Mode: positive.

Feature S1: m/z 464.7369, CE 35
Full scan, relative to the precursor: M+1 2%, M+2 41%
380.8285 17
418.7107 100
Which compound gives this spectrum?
Likely inorganic or metal-containing ion. This scan alone may not settle the call. Eluted at 681 s.

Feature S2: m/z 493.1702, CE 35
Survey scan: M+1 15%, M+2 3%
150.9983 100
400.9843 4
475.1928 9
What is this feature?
Candidate ion formulas, none certain: C26H31FKN2O2S+ (68% of fragment height). Eluted at 864 s.

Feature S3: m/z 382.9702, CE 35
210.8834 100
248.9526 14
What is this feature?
Likely inorganic or metal-containing ion. Eluted at 690 s.

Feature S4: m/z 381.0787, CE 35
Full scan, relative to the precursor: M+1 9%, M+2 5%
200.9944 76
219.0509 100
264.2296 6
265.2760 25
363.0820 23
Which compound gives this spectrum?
Candidate ion formulas, none certain: C15H18NaO10+ (52% of fragment height). Top candidate: [M+Na]+ of C15H18O10. Eluted at 814 s.

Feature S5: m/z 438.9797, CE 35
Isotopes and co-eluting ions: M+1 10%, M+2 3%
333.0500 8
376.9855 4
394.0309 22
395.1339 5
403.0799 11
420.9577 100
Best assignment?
Likely inorganic or metal-containing ion. This scan alone may not settle the call. Eluted at 885 s.

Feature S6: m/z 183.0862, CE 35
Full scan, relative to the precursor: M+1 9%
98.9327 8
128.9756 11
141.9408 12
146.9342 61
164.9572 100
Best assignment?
Best ion formula, uncertain: C6H15O6+. This scan alone may not settle the call. Some main peaks are unassigned, so the spectrum may be mixed. Eluted at 870 s.

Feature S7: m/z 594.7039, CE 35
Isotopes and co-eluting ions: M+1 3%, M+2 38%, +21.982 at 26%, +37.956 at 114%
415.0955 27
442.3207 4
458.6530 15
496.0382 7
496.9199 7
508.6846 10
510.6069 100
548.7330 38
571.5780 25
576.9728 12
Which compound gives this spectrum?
Likely inorganic or metal-containing ion. Eluted at 684 s.

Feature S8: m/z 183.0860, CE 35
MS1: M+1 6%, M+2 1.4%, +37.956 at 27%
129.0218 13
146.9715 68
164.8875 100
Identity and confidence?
Best ion formula, uncertain: C6H15O6+. Some main peaks are unassigned, so the spectrum may be mixed. Eluted at 735 s.

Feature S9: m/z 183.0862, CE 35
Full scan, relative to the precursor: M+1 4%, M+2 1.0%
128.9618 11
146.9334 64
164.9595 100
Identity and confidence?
Best ion formula, uncertain: C6H15O6+. This scan alone may not settle the call. Some main peaks are unassigned, so the spectrum may be mixed. Eluted at 756 s.

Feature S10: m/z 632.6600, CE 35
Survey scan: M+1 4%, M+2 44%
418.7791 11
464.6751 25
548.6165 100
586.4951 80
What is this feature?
Likely inorganic or metal-containing ion. Eluted at 683 s.

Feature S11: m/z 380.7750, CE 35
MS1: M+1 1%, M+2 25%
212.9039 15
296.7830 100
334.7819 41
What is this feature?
Likely inorganic or metal-containing ion. This scan alone may not settle the call. Eluted at 681 s.

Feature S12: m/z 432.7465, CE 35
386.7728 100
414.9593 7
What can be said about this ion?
Likely inorganic or metal-containing ion. Eluted at 685 s.

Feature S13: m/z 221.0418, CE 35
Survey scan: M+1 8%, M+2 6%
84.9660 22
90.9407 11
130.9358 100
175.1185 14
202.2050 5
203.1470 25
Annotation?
Best ion formula, uncertain: C6H14KO6+. Another ion of the same compound would help confirm this. Some main peaks are unassigned, so the spectrum may be mixed. Eluted at 734 s.

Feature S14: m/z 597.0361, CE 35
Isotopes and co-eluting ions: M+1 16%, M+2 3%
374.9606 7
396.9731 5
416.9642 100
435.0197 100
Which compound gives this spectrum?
Candidate ion formulas, none certain: C15H23N2O19P2+ (100% of fragment height). Eluted at 867 s.

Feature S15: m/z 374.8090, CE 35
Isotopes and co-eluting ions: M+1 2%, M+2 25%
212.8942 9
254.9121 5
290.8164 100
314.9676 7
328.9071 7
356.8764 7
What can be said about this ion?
Likely inorganic or metal-containing ion. Eluted at 685 s.

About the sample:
Listed for the study as a whole: Petroselinum crispum, blank sample
MS platform: LTQ-FT (Thermo Fisher Scientific)
This injection: tissue: root; organism: Petroselinum crispum; treatment: cultivation shelf grown, 15N labeled; cultivar: Paramount
Study: LC-MS analysis of parsley
Repository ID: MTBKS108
